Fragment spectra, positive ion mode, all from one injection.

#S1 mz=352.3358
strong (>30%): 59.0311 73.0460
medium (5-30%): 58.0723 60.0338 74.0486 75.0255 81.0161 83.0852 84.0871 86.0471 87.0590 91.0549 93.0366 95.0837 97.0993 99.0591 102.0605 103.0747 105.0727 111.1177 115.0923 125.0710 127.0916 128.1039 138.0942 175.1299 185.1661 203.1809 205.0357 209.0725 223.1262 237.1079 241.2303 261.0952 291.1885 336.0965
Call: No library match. No formula scored well. Fragments with one fitting formula: 125.0710 C6H9N2O+, 97.0993 C7H13+, 83.0852 C6H11+. tR 24.5 min.

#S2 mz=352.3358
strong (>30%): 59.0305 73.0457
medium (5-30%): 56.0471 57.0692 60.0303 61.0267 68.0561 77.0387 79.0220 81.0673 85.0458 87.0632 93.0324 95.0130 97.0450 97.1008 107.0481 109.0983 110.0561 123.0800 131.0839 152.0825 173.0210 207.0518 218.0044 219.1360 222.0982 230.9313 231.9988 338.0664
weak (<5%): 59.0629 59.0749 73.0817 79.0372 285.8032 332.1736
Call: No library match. No formula scored well. Fragments with one fitting formula: 131.0839 C10H11+, 123.0800 C8H11O+, 97.1008 C7H13+, 77.0387 C6H5+, 57.0692 C4H9+. tR 24.5 min.

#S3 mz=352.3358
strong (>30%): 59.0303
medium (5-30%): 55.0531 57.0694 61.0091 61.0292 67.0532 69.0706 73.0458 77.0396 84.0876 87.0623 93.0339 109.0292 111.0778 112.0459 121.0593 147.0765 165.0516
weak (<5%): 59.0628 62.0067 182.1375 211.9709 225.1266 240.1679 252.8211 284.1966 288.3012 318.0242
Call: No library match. No formula scored well. Fragments with one fitting formula: 67.0532 C5H7+, 57.0694 C4H9+, 55.0531 C4H7+. tR 24.7 min.

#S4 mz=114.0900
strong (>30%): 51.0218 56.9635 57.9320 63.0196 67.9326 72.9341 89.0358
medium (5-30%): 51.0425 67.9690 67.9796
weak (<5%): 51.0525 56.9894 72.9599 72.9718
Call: The ion is C6H12NO+. A better scan would help confirm this. Much of the strong signal is not assigned to this ion. tR 24.5 min.

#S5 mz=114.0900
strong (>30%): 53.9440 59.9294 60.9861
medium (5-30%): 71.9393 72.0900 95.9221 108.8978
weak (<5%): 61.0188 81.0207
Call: Ion formula probably C6H12NO+. Much of the strong signal is not assigned to this ion. tR 24.6 min.

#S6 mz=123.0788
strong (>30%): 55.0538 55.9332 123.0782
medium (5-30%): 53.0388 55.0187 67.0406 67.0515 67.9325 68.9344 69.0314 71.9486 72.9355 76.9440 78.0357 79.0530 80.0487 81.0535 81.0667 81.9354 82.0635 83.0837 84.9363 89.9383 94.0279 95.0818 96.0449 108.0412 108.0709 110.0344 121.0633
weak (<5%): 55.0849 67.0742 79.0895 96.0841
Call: Ion formula probably C8H11O+. Much of the strong signal is not assigned to this ion. tR 24.5 min.

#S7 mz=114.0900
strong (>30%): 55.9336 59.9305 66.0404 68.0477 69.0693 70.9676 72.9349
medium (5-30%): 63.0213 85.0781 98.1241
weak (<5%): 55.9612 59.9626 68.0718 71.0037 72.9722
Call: Ion formula probably C6H12NO+. Much of the strong signal is not assigned to this ion. tR 24.7 min.

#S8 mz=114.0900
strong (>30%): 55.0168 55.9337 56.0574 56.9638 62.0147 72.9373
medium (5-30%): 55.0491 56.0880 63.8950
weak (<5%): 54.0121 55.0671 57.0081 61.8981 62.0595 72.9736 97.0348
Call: The ion is C6H12NO+. A better scan would help confirm this. Much of the strong signal is not assigned to this ion. tR 24.5 min.

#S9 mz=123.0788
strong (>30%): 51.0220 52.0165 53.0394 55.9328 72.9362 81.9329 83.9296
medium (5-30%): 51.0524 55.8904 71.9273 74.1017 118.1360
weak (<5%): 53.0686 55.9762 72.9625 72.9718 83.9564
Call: Ion formula probably C8H11O+. A better scan would help confirm this. Much of the strong signal is not assigned to this ion. tR 24.4 min.

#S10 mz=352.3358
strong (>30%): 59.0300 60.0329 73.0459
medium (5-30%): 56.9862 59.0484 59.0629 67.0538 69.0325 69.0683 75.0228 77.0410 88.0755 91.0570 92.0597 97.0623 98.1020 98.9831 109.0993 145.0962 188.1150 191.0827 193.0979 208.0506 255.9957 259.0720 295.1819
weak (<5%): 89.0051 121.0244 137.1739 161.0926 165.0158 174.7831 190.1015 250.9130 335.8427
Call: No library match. No formula scored well. Fragments with one fitting formula: 88.0755 C4H10NO+, 69.0683 C5H9+, 67.0538 C5H7+, 59.0484 C3H7O+. tR 24.6 min.

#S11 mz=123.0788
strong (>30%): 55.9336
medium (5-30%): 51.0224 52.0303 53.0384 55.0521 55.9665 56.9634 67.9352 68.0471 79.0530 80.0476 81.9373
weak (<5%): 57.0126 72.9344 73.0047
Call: Ion formula probably C8H11O+. Much of the strong signal is not assigned to this ion. tR 24.5 min.

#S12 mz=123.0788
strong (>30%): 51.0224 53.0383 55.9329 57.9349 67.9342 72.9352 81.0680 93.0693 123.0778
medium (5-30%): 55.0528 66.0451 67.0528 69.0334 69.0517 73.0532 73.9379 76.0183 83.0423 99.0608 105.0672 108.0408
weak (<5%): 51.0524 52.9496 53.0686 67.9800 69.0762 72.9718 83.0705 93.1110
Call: Ion formula probably C8H11O+. Much of the strong signal is not assigned to this ion. tR 24.7 min.

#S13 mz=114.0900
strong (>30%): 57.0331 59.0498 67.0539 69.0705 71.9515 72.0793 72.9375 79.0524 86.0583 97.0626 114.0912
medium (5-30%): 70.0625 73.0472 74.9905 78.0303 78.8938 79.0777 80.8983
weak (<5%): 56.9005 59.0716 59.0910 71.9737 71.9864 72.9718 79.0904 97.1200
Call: The ion is C6H12NO+. A better scan would help confirm this. tR 24.4 min.

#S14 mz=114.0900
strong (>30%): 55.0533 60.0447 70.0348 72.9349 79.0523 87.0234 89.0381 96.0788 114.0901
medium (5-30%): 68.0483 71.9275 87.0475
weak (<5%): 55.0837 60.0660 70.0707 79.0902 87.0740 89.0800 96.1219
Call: C6H12NO+; most likely C6H11NO as [M+H]+. No structure assigned. tR 24.5 min.

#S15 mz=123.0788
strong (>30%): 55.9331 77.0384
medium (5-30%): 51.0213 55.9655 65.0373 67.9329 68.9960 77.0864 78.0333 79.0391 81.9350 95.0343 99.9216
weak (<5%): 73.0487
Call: The ion is C8H11O+. A better scan would help confirm this. Much of the strong signal is not assigned to this ion. tR 24.7 min.

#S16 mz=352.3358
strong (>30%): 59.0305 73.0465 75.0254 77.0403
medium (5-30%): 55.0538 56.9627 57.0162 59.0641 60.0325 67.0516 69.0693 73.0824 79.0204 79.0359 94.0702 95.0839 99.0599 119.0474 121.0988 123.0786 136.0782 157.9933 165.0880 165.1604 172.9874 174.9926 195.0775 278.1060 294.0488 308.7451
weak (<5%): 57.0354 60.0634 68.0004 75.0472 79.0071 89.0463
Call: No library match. No formula scored well. Fragments with one fitting formula: 69.0693 C5H9+, 55.0538 C4H7+. tR 24.6 min.

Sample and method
Organism: Brachypodium distachyon
MS platform: 6520 Quadrupole Time-of-Flight LC/MS
Material: plant growth solution
Strain: Bd21 and SBW25
Data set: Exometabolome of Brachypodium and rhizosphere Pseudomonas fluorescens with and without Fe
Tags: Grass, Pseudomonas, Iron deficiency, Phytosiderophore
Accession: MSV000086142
